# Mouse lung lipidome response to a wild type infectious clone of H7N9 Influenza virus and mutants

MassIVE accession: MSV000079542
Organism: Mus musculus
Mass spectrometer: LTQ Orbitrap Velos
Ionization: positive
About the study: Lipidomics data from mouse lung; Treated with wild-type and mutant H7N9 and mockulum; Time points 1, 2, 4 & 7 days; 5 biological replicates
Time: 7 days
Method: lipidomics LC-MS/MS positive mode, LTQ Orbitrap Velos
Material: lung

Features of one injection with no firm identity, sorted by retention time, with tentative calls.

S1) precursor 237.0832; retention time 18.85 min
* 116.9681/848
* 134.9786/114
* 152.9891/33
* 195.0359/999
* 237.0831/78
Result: Reads as calcium adduct ion (CaC8H21O3S+). (p = 0.93)

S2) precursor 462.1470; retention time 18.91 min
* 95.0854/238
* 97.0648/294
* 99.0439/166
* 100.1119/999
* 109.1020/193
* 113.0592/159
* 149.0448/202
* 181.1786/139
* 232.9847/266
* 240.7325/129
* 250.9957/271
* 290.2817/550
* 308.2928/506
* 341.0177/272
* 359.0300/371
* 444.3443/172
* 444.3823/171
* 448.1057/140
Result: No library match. Formula: undetermined. Fragments with one fitting formula: 109.1020 C8H13+, 100.1119 C6H14N+, 97.0648 C6H9O+, 95.0854 C7H11+.

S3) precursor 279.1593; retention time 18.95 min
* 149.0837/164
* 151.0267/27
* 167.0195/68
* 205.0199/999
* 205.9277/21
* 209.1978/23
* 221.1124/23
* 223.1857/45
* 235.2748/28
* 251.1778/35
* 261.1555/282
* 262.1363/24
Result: Ion formula C16H23O4+; adduct and structure open. A better scan would help confirm this. Some main peaks are unassigned, so the spectrum may be mixed.

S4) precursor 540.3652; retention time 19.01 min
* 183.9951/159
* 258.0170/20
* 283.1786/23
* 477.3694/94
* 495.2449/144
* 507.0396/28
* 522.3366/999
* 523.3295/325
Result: Ion formula C26H55NO8P+; adduct and structure open. A better scan would help confirm this.

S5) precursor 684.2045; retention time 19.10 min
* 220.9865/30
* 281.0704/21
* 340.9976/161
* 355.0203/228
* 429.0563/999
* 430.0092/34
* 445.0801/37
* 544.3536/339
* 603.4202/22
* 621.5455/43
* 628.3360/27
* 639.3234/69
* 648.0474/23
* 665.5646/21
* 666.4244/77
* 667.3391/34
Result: Reads as siloxane background ion. A better scan would help confirm this. (p = 0.93)

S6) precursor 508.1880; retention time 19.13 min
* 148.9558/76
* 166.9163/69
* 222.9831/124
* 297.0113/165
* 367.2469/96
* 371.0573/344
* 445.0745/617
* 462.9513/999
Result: Reads as siloxane background ion. A better scan would help confirm this. (p = 0.93)

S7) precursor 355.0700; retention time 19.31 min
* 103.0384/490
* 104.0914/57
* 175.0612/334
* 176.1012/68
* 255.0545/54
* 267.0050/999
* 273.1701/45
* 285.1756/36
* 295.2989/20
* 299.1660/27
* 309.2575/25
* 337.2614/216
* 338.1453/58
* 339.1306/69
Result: Reads as siloxane background ion. A better scan would help confirm this. (p = 0.93)

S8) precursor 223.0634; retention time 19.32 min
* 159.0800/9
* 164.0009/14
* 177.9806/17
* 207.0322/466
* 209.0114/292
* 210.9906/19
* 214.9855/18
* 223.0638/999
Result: Reads as siloxane background ion. (p = 0.95)

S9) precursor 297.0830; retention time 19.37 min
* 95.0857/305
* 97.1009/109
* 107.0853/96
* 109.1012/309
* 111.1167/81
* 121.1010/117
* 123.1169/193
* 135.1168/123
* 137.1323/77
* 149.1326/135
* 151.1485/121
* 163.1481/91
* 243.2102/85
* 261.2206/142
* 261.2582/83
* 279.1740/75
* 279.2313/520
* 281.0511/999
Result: Reads as siloxane background ion. A better scan would help confirm this. (p = 0.93)

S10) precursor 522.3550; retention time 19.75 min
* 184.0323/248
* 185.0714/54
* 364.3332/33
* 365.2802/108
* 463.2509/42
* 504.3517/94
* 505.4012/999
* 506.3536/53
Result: Best ion formula, uncertain: C26H53NO7P+. Some main peaks are unassigned, so the spectrum may be mixed.

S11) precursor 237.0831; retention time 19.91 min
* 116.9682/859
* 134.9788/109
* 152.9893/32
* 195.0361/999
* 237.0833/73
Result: Reads as calcium adduct ion (CaC8H21O3S+). (p = 0.93)

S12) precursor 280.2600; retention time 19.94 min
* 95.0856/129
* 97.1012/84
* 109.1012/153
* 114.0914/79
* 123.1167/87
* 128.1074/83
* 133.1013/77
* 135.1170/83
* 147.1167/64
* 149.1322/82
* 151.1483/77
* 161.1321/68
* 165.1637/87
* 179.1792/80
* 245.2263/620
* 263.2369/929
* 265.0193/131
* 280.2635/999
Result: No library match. Formula: undetermined.

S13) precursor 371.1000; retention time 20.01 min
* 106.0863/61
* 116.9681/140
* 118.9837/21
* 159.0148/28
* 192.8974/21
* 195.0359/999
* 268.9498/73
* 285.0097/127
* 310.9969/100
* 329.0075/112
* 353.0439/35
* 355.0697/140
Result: Reads as siloxane background ion. A better scan would help confirm this. (p = 0.91)

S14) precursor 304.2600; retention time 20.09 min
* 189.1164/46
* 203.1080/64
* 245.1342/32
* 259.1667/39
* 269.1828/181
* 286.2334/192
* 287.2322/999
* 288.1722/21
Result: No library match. Tentative formulas, best first: C15H34N3O3+ (score 0.25, explains 27%).

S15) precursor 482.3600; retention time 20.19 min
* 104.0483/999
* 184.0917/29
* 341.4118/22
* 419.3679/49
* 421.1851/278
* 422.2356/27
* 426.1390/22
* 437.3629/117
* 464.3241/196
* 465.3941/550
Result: Ion formula C24H53NO6P+; adduct and structure open. A better scan would help confirm this.
